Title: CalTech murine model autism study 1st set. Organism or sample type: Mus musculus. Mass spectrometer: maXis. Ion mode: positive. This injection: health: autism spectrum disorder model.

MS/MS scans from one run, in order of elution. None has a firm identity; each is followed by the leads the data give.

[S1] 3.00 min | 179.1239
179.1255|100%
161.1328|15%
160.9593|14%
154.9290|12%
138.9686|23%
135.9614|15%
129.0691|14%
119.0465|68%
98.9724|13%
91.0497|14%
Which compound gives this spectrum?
No confident match or formula.

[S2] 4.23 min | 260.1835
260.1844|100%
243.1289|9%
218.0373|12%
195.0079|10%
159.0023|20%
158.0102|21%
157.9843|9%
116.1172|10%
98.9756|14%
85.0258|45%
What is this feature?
Ion formula C13H26NO4+; adduct and structure open. This scan alone may not settle the call. Some main peaks are unassigned, so the spectrum may be mixed.

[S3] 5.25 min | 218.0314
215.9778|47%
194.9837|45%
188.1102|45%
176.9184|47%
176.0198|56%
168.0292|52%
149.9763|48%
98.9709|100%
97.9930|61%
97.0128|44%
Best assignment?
Losses from the precursor: C2H2O to 176.0198.

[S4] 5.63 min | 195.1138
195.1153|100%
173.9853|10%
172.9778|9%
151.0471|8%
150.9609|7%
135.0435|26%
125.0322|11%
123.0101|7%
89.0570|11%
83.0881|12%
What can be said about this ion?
Ion formula probably C8H20O3P+. This spectrum alone may not be enough to confirm it.

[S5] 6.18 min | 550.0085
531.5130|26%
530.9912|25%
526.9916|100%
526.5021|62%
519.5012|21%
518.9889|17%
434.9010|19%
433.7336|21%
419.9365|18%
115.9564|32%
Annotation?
Unassigned.

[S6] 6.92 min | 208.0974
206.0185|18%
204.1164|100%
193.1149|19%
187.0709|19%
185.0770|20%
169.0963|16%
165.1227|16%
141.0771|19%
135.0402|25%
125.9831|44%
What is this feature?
Ion formula probably C11H14NO3+. Some main peaks are unassigned, so the spectrum may be mixed.

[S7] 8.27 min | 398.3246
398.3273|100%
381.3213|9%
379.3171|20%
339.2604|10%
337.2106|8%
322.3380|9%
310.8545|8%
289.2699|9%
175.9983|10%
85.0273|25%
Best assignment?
Ion formula C23H44NO4+; adduct and structure open. This scan alone may not settle the call.

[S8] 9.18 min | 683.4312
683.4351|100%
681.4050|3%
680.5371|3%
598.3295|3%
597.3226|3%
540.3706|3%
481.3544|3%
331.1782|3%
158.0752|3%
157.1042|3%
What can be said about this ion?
Ion formula probably C35H64NaO11+. This ion alone may not settle the call.

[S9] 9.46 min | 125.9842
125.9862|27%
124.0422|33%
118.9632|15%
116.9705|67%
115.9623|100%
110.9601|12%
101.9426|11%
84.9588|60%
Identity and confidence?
Reads as inorganic or metal-containing ion.

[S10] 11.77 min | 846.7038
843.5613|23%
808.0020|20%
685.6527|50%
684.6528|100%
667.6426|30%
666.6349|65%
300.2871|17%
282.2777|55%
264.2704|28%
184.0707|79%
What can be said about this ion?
Losses from the precursor: C6H10O5 to 684.6528, C6H12O6 to 666.6349.

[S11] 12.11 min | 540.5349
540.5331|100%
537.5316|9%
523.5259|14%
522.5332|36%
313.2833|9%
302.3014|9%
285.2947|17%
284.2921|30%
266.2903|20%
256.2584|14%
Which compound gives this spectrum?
Ion formula probably C34H70NO3+.

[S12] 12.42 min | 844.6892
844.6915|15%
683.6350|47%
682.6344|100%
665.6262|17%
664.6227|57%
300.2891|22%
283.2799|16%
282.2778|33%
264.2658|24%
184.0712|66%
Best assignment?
Losses from the precursor: C6H10O5 to 682.6344, C6H12O6 to 664.6227.

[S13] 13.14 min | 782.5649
782.5665|18% [precursor]
780.5509|8%
723.4970|5% [C41H72O8P+ (C3H9N lost)]
185.0761|4%
184.0717|100% [C5H15NO4P+]
146.9788|7%
124.9985|4% [C2H6O4P+]
What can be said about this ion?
Ion formula probably C44H81NO8P+. Class: Glycerophospholipids.

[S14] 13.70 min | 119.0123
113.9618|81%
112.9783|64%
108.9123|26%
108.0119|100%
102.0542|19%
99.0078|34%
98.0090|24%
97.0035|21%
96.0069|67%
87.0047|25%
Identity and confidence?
Unassigned.

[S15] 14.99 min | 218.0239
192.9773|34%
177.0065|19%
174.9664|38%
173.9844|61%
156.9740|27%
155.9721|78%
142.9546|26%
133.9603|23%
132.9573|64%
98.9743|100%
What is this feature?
Reads as inorganic or metal-containing ion.

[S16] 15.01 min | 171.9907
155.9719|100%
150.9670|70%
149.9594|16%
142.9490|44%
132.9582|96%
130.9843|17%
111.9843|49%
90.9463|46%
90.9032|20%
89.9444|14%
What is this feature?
Reads as inorganic or metal-containing ion.
